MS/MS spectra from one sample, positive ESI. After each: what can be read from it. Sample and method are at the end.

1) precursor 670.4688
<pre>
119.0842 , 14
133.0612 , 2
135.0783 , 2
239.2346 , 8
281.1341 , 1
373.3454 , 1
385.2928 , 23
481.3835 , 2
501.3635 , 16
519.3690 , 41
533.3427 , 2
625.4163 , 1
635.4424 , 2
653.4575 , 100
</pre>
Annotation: Tentative composition C40H64NO7+. This scan alone may not settle the call. RT 312 s.

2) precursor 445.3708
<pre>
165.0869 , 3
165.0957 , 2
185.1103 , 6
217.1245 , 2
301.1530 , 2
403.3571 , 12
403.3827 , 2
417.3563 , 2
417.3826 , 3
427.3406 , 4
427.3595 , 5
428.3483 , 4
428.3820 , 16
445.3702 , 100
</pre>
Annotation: Tentative composition C29H49O3+. This scan alone may not settle the call. RT 324 s.

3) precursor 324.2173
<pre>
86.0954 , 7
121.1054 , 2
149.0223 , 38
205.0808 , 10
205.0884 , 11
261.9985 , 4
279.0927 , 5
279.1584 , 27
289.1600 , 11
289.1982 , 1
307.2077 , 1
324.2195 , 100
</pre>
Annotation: Tentative composition C18H30NO4+. This scan alone may not settle the call. (p = 0.88). RT 332 s.
Ranked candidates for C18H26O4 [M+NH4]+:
7% Dipentyl phthalate, CCCCCOC(=O)c1ccccc1C(=O)OCCCCC
4% 1-O-butyl 4-O-hexyl benzene-1,4-dicarboxylate, CCCCCCOC(=O)c1ccc(C(=O)OCCCC)cc1
89% not listed

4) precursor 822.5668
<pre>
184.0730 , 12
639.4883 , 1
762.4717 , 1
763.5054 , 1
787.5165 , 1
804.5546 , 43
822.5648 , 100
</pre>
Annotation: Peaks explained: 804.5546 C46H79NO8P+, 184.0730 C5H15NO4P+. C46H81NO9P+; most likely C46H80NO9P as [M+H]+. No structure assigned. (p = 0.95). RT 280 s.

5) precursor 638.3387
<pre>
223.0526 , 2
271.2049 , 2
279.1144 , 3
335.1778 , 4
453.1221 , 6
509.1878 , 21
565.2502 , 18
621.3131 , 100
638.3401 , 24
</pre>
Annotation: Tentative composition C33H54NO7P2+. (p = 0.59). RT 307 s.
Ranked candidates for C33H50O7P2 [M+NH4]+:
39% CC(C)(C)c1ccc(OP2OCC3(CO2)COP(=O)(Oc2ccc(C(C)(C)C)cc2C(C)(C)C)OC3)c(C(C)(C)C)c1
61% not listed

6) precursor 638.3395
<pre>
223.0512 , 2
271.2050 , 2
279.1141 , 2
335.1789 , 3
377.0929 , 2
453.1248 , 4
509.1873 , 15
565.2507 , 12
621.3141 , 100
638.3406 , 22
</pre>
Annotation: Tentative composition C33H54NO7P2+. RT 279 s.

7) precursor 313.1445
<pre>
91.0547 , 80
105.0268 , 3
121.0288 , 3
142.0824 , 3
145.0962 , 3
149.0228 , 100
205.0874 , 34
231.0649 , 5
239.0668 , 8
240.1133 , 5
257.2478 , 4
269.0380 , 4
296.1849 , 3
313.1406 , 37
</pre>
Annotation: [M+H]+ of C19H20O4; probably Benzyl butyl phthalate, CCCCOC(=O)c1ccccc1C(=O)OCc1ccccc1 or a near isomer. This scan alone may not settle the call. (p = 0.83). RT 457 s.
Ranked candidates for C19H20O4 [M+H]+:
83% Benzyl butyl phthalate, CCCCOC(=O)c1ccccc1C(=O)OCc1ccccc1
17% not listed

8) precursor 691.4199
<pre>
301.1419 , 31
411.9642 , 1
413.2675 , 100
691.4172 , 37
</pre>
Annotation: Tentative composition C40H60NaO8+. This scan alone may not settle the call. (p = 0.90). RT 317 s.

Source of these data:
Run type: pooled QC
Project: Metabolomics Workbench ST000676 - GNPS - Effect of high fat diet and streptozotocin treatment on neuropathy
